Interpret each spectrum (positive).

{"spectrum_id": 1, "precursor_mz": 723.6790, "peaks": [[88.0771,7,"C4H10NO+"],[95.0888,6],[109.1015,5,"C8H13+"],[121.1023,7],[123.1191,6],[130.1587,11,"C8H20N+"],[163.1493,11],[177.1665,6],[189.1631,8,"C14H21+"],[191.1803,15],[203.1798,10],[205.1959,15,"C15H25+"],[217.1968,7,"C16H25+"],[231.2126,15,"C17H27+"],[259.2409,7],[407.3678,9],[409.3830,100],[409.4402,6,"C28H57O+"],[410.3869,22],[423.3985,18],[424.4019,10],[425.3763,26,"C30H49O+"]]}
Interpretation: Ion formula probably C48H87N2O2+. Another ion of the same compound would help confirm this. Eluted at 18.2 min.

{"spectrum_id": 2, "precursor_mz": 591.4728, "peaks": [[95.0862,4],[107.0496,30,"C7H7O+"],[109.1014,4,"C8H13+"],[121.1007,5],[135.1170,4],[149.0965,65,"C10H13O+"],[149.1317,6],[150.0999,7],[163.1478,5],[165.0910,13,"C10H13O2+"],[177.1633,5,"C13H21+"],[189.1638,4],[191.1787,10],[205.1948,3],[313.1797,100,"C20H25O3+"],[314.1820,26],[353.2097,13,"C23H29O3+"],[354.2129,3],[407.3668,5,"C30H47+"],[425.3768,5,"C30H49O+"],[573.4308,6],[574.4335,4]]}
Interpretation: Ion formula probably C40H63O3+. A better scan would help confirm this. Eluted at 19.0 min.

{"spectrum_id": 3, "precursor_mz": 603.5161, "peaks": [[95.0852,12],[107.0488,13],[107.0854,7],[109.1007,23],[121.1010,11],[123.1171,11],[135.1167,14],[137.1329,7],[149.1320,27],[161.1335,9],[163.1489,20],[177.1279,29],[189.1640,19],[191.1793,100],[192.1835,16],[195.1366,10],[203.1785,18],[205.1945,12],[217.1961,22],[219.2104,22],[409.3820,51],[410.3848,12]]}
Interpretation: Tentative formulas, best first: C42H67O2+, score 0.40. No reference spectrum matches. Eluted at 19.4 min.

{"spectrum_id": 4, "precursor_mz": 427.3962, "peaks": [[95.0854,12,"C7H11+"],[109.1019,14,"C8H13+"],[111.1169,11,"C8H15+"],[123.1173,12],[135.1156,24],[137.1325,43,"C10H17+"],[149.1332,30],[163.1464,15],[175.1497,11,"C13H19+"],[189.1635,17,"C14H21+"],[191.1786,55],[201.1649,11,"C15H21+"],[203.1813,20],[205.1937,20,"C15H25+"],[217.1933,23,"C16H25+"],[231.2123,14,"C17H27+"],[325.2908,16,"C24H37+"],[407.3699,16],[409.3790,51,"C30H49+ loss of H2O"],[410.3852,16],[425.3758,54],[427.3907,100,"precursor"]]}
Interpretation: Ion formula C30H51O+; adduct and structure open. A better scan would help confirm this. Eluted at 19.1 min.

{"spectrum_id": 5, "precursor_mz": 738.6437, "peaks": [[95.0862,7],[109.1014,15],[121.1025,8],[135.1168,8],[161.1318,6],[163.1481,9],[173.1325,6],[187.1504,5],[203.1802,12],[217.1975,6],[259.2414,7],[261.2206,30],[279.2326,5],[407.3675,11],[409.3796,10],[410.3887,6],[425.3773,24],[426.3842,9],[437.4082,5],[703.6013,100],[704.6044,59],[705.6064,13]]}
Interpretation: Mass differences fit H2O + NH3 to 703.6013. By mass alone: 95.0862 C7H11+. Tentative formulas, best first: C48H84NO4+, score 0.17. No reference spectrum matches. Eluted at 19.1 min.

{"spectrum_id": 6, "precursor_mz": 593.4960, "peaks": [[95.0863,29,"C7H11+"],[107.0492,42,"C7H7O+"],[109.1016,32,"C8H13+"],[121.1007,31],[123.1174,35],[135.1180,39],[149.0960,100,"C10H13O+"],[149.1329,53],[161.1333,25,"C12H17+"],[163.1481,32],[167.1062,28,"C10H15O2+"],[175.1486,25,"C13H19+"],[177.1640,49,"C13H21+"],[189.1648,25,"C14H21+"],[191.1798,71],[217.1951,42,"C16H25+"],[229.1943,26,"C17H25+"],[231.2112,31,"C17H27+"],[285.2592,25,"C21H33+"],[409.3828,44,"C30H49+"],[425.3793,36,"C30H49O+"],[575.4830,27,"C40H63O2+ loss of H2O"]]}
Interpretation: Ion C40H65O3+, likely [M+H]+ of C40H64O3; structure open. Eluted at 18.3 min.
Structure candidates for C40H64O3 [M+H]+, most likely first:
  C=C(C)C1CCC2(COC(=O)C3C(C=C(C)C)C3(C)C)CCC3(C)C(CCC4C5(C)CCC(O)C(C)(C)C5CCC43C)C12 0.22
  not listed 0.78

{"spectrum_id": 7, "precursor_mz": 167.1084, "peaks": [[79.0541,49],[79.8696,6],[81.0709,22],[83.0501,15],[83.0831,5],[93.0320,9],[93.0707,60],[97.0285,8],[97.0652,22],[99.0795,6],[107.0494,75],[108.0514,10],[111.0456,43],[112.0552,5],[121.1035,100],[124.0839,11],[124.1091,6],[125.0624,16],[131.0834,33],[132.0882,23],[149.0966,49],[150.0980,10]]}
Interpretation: Mass differences fit H2O to 149.0966, C3H6 to 125.0624, C4H8 to 111.0456. By mass alone: 111.0456 C6H7O2+, 93.0707 C7H9+, 81.0709 C6H9+. Formula: undetermined. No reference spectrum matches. Eluted at 19.1 min.

{"spectrum_id": 8, "precursor_mz": 723.6799, "peaks": [[88.0785,10],[95.0853,10,"C7H11+"],[109.1023,13,"C8H13+"],[147.1177,11,"C11H15+"],[149.1364,12],[163.1449,10],[177.1618,8,"C13H21+"],[179.1789,9,"C13H23+"],[189.1688,11],[191.1786,27],[203.1790,14],[205.1949,28,"C15H25+"],[219.2132,8,"C16H27+"],[231.2106,9,"C17H27+"],[245.2281,10,"C18H29+"],[259.2402,14],[409.3847,100,"C30H49+"],[410.3860,25],[423.3970,22],[424.4027,19],[425.3907,16,"C29H49N2+"],[427.3914,14,"C30H51O+"]]}
Interpretation: Ion formula probably C48H87N2O2+. Another ion of the same compound would help confirm this. Eluted at 17.8 min.

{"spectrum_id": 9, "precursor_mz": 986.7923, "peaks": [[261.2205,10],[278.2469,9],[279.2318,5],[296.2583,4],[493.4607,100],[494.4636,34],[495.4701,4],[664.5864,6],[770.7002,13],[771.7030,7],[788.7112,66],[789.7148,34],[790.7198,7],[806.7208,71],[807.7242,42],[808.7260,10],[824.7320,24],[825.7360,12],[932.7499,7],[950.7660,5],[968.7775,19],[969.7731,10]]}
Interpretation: Mass differences fit H2O to 968.7775, C6H10O5 to 824.7320. Formula: undetermined. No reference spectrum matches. Eluted at 17.6 min.

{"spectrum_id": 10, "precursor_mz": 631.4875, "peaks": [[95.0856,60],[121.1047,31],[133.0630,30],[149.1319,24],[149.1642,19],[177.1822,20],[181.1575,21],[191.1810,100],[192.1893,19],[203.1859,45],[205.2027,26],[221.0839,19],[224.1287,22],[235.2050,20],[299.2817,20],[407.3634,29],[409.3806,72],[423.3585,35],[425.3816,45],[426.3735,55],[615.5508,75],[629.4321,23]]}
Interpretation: Formula: undetermined. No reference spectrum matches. Eluted at 19.0 min.

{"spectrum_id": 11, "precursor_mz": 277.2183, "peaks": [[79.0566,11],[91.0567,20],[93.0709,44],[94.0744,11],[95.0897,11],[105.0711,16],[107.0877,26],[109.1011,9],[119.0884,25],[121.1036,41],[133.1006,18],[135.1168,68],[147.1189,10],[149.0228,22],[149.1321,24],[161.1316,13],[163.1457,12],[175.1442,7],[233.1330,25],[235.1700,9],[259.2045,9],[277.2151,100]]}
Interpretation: Ion formula C18H29O2+; adduct and structure open. A better scan would help confirm this. Eluted at 17.8 min.

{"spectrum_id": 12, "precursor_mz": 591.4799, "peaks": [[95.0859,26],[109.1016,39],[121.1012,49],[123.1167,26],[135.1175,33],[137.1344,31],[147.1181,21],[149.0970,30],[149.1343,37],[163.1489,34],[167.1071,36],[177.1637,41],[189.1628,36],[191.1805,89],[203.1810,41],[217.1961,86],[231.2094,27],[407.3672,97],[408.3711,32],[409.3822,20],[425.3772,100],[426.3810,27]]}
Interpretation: Tentative formulas, best first: C40H63O3+, score 0.19. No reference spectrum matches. Eluted at 18.4 min.

{"spectrum_id": 13, "precursor_mz": 633.4897, "peaks": [[95.0852,11,"C7H11+"],[107.0487,12,"C7H7O+"],[109.1024,13,"C8H13+"],[121.1009,13],[123.1170,9],[147.1152,25],[159.1168,10,"C12H15+"],[175.1488,14,"C13H19+"],[177.1301,28],[187.1471,9],[189.1647,22,"C14H21+"],[191.1795,56],[201.1659,11,"C15H21+"],[203.1787,21],[215.1445,11,"C15H19O+"],[231.1754,19,"C16H23O+"],[409.3882,10],[421.3471,40],[422.3484,18],[439.3550,9],[601.4816,20],[633.4858,100,"precursor"]]}
Interpretation: Ion formula probably C40H66NaO4+. Another ion of the same compound would help confirm this. Eluted at 17.8 min.

{"spectrum_id": 14, "precursor_mz": 407.3694, "peaks": [[95.0867,15,"C7H11+"],[107.0864,13,"C8H11+"],[109.1019,26,"C8H13+"],[121.1018,17],[123.1170,15],[135.1184,18],[137.1324,10,"C10H17+"],[147.1163,15,"C11H15+"],[149.1332,19],[161.1321,18,"C12H17+"],[163.1496,13],[177.1647,10,"C13H21+"],[189.1636,59,"C14H21+"],[190.1673,9],[191.1796,36],[201.1638,10,"C15H21+"],[203.1812,34],[205.1953,20,"C15H25+"],[217.1953,100,"C16H25+"],[218.1995,19],[219.2120,15,"C16H27+"],[407.3677,96,"precursor"]]}
Interpretation: Ion C30H47+, likely [M+H-2H2O]+ of C30H50O2; structure open. Eluted at 18.6 min.

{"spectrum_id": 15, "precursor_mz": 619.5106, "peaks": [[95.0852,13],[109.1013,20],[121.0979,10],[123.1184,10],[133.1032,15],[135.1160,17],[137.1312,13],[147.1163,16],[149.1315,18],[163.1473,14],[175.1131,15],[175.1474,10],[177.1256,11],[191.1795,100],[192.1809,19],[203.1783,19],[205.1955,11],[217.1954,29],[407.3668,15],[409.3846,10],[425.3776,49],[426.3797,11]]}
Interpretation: Formula: undetermined. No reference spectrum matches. Eluted at 18.8 min.

{"spectrum_id": 16, "precursor_mz": 942.7657, "peaks": [[261.2183,3],[278.2480,2],[279.2340,2],[744.6865,22,"C48H90NO4+"],[745.6917,10],[762.6950,100,"C48H92NO5+"],[763.7001,51,"C52H91O3+"],[764.7002,12],[924.7529,10,"C54H102NO10+ loss of H2O"],[925.7551,5]]}
Interpretation: Tentatively the lipid HexCer 48:2;O5 (C54H103NO11, [M+H]+). Eluted at 19.0 min.

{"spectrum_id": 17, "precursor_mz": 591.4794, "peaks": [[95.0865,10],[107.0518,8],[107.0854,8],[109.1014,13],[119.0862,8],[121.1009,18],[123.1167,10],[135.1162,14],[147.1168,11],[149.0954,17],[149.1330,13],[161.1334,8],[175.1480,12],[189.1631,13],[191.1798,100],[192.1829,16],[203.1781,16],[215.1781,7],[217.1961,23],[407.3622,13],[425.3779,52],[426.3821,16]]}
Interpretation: By mass alone: 95.0865 C7H11+. Formula: undetermined. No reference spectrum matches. Eluted at 17.7 min.

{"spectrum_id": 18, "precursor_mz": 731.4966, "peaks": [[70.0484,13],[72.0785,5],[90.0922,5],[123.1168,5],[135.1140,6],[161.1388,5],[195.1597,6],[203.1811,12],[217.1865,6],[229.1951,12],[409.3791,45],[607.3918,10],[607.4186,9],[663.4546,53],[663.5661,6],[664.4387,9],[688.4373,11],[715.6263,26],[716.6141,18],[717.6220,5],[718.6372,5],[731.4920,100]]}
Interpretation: By mass alone: 161.1388 C6H17N4O+, 90.0922 C4H12NO+. Formula: undetermined. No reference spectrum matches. Eluted at 19.4 min.

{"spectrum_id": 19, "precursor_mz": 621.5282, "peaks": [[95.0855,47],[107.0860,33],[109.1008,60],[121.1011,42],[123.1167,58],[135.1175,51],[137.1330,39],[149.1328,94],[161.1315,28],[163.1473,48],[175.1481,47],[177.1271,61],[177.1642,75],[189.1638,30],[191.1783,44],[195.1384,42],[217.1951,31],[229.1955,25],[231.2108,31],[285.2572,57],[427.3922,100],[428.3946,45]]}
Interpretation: By mass alone: 137.1330 C10H17+, 107.0860 C8H11+. Tentative formulas, best first: C42H69O3+, score 0.10. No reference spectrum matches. Eluted at 19.2 min.

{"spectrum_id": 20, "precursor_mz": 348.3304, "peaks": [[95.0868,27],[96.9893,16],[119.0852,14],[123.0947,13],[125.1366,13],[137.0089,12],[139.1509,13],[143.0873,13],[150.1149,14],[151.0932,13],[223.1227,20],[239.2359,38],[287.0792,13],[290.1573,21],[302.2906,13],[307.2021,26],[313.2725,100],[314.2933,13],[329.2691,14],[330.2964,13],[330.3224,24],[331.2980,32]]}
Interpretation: Mass differences fit H2O to 330.3224, C2H6O to 302.2906. By mass alone: 95.0868 C7H11+. Formula: undetermined. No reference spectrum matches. Eluted at 19.4 min.

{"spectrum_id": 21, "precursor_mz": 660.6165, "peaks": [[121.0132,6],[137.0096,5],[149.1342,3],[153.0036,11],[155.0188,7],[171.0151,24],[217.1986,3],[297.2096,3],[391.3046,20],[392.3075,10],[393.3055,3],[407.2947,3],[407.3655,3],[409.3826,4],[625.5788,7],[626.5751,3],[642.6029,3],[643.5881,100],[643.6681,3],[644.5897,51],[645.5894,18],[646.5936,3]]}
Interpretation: Mass differences fit NH3 to 643.5881. Tentative formulas, best first: C39H82NO6+, score 0.79. Under C39H82NO6+: main product ions: 644.5897 C38H78NO6+, 643.5881 C39H79O6+, 625.5788 C39H77O5+, 391.3046 C21H43O6+, 137.0096 C3H5O6+, 121.0132 C3H5O5+. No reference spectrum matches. Eluted at 17.2 min.

{"spectrum_id": 22, "precursor_mz": 456.4219, "peaks": [[109.1017,30,"C8H13+"],[123.1165,36],[137.1327,18,"C10H17+"],[149.1321,48],[161.1321,22,"C12H17+"],[163.1485,35],[175.1506,15],[177.1656,28,"C13H21+"],[189.1641,24,"C14H21+"],[191.1787,95],[203.1788,21],[205.1931,31,"C15H25+"],[217.1942,17,"C16H25+"],[219.1740,31,"C15H23O+"],[219.2110,86,"C16H27+"],[233.2258,27,"C17H29+"],[355.2985,18,"C25H39O+"],[421.3823,16,"C31H49+ loss of H2O + NH3"],[423.3985,72],[439.3938,100,"C31H51O+ loss of NH3"],[440.4001,26],[441.4097,67]]}
Interpretation: Ion C31H54NO+, likely [M+NH4]+ of C31H50O; structure open. A better scan would help confirm this. Eluted at 18.1 min.

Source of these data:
Sample origin: Euphorbia platyclada
Mass spectrometer: Maxis II q-TOF
Preparation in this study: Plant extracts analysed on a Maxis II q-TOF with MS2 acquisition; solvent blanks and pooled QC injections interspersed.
Material: stem
Title: Various plant parts
